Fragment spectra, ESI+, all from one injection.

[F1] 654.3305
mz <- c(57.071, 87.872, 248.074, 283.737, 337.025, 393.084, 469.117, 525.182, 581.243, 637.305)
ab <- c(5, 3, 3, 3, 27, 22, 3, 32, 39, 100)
Tentative composition C33H54NO8P2+. tR 975 s.

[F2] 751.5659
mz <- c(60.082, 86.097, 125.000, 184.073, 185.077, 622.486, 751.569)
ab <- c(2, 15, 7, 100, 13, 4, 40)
Tentatively the lipid PC 32:0;O (C40H80NO9P, [M+H]+). The selected precursor is its M+1 isotope peak. (p = 0.71). tR 975 s.

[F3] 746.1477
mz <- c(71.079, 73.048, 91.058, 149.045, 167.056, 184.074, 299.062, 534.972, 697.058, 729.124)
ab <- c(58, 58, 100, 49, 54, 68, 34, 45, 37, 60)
Precursor loses NH3 to 729.124. tR 976 s.

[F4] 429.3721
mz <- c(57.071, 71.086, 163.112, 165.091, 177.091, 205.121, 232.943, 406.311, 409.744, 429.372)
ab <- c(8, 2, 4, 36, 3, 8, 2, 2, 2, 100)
Tentative composition C29H49O2+. Class: Prenol lipids. (p = 0.81). tR 976 s.
Peak formulas, by exact mass: 57.071: C4H9+; 71.086: C5H11+; 163.112: C11H15O+; 165.091: C10H13O2+; 177.091: C11H13O2+; 429.372: C29H49O2+ (precursor)
Structure candidates, most likely first: Cc1c(C)c2c(c(C)c1O)CCC(C)(C=CCC(C)CCCC(C)CCCC(C)C)O2 as [M+H]+ 20%; 13-hydroxy-alpha-tocopherol, Cc1c(C)c2c(c(C)c1O)CCC(C)(CCCC(C)CCCC(C)CCCC(C)CO)O2 as [M+H-H2O]+ 4%; Cc1c(C)c2c(c(C)c1O)CCC(C)(CCCC(C)CCCC(C)CCCC(C)(C)O)O2 as [M+H-H2O]+ 3%; Cc1c(C)c2c(c(C)c1O)CCC(C)(CCCC(C)CCCC(C)CCC1CC1C)O2 as [M+H]+ 3%; something else 70%

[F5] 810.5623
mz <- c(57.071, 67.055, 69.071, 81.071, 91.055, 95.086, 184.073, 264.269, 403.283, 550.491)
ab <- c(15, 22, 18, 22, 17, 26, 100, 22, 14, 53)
Tentatively the lipid PS O-39:5 (C45H80NO9P, [M+H]+). (p = 0.55). tR 977 s.
Peak formulas, by exact mass: 57.071: C4H9+; 67.055: C5H7+; 69.071: C5H9+; 81.071: C6H9+; 91.055: C7H7+; 95.086: C7H11+; 264.269: C18H34N+

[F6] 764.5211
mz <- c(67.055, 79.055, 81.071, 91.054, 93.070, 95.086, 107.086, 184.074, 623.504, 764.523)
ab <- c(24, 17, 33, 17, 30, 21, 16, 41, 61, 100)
Ion formula C43H75NO8P+; adduct and structure open. Class: Glycerophospholipids. (p = 1.00). tR 978 s.
Peak formulas, by exact mass: 67.055: C5H7+; 79.055: C6H7+; 81.071: C6H9+; 91.054: C7H7+; 93.070: C7H9+; 95.086: C7H11+; 107.086: C8H11+; 764.523: C43H75NO8P+ (precursor)

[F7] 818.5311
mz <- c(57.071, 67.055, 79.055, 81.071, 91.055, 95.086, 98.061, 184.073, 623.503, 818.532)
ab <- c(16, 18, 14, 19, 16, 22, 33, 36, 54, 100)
Tentative composition C44H78NNaO9P+. This ion alone may not settle the call. (p = 0.53). tR 978 s.
Peak formulas, by exact mass: 57.071: C4H9+; 67.055: C5H7+; 79.055: C6H7+; 81.071: C6H9+; 91.055: C7H7+; 95.086: C7H11+; 98.061: C5H8NO+; 818.532: C44H78NNaO9P+ (precursor)

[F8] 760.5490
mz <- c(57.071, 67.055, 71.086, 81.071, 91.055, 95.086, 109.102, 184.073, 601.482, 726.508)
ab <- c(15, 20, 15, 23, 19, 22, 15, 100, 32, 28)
Tentative composition C41H79NO9P+. Class: Glycerophospholipids. (p = 0.65). tR 978 s.
Peak formulas, by exact mass: 57.071: C4H9+; 67.055: C5H7+; 71.086: C5H11+; 81.071: C6H9+; 91.055: C7H7+; 95.086: C7H11+; 109.102: C8H13+; 726.508: C40H73NO8P+ (CH6O lost)

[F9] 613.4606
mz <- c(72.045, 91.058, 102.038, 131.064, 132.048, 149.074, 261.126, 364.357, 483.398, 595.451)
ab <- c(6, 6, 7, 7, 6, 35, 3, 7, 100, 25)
Formula candidates: C34H65N2O5S+ 0.12. Precursor loses H2O to 595.451. By mass alone: 72.045 C3H6NO+. tR 979 s.

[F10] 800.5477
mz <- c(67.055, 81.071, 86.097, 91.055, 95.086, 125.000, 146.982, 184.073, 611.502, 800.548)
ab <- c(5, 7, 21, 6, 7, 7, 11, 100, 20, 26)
By mass alone: 95.086 C7H11+, 91.055 C7H7+, 86.097 C5H12N+, 81.071 C6H9+, 67.055 C5H7+. tR 979 s.

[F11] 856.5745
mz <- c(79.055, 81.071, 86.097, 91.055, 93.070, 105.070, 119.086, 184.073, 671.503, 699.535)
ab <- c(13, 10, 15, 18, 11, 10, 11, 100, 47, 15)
By mass alone: 119.086 C9H11+, 105.070 C8H9+, 93.070 C7H9+, 91.055 C7H7+, 86.097 C5H12N+, 81.071 C6H9+, 79.055 C6H7+. tR 979 s.

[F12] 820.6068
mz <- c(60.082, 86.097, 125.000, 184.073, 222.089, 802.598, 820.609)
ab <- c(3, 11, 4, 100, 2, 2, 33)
Tentative composition C44H87NO10P+. This ion alone may not settle the call. (p = 0.64). tR 979 s.
Peak formulas, by exact mass: 86.097: C5H12N+; 125.000: C2H6O4P+; 820.609: C44H87NO10P+ (precursor)

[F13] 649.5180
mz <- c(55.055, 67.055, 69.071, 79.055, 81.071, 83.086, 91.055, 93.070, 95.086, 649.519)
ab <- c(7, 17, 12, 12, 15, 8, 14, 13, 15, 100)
Likely formula C43H70O5 ([M+H-H2O]+, ion C43H69O4+). Class: Glycerolipids. (p = 0.88). tR 979 s.
Peak formulas, by exact mass: 55.055: C4H7+; 67.055: C5H7+; 69.071: C5H9+; 79.055: C6H7+; 81.071: C6H9+; 83.086: C6H11+; 91.055: C7H7+; 93.070: C7H9+; 95.086: C7H11+; 649.519: C43H69O4+ (precursor)

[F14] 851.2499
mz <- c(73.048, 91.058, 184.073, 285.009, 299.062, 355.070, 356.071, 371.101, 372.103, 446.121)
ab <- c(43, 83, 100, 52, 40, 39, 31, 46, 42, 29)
Likely siloxane background ion. (p = 0.95). tR 979 s.

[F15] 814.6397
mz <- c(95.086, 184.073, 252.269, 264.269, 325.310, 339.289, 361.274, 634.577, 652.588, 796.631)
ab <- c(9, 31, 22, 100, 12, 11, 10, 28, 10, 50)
Precursor loses H2O to 796.631, C6H10O5 to 652.588, C6H12O6 to 634.577. By mass alone: 95.086 C7H11+. tR 980 s.

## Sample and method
Species: Mus musculus
Instrument: Q Exactive
Material: whole brain
Extract: chloroform lipid extract, 3x diluted
Method: reverse phase LC, Q Exactive, positive mode
Genotype: wild type
Title: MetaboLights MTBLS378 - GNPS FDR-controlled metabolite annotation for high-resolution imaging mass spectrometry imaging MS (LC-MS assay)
Keywords: GNPS Metabolomics MetaboLights
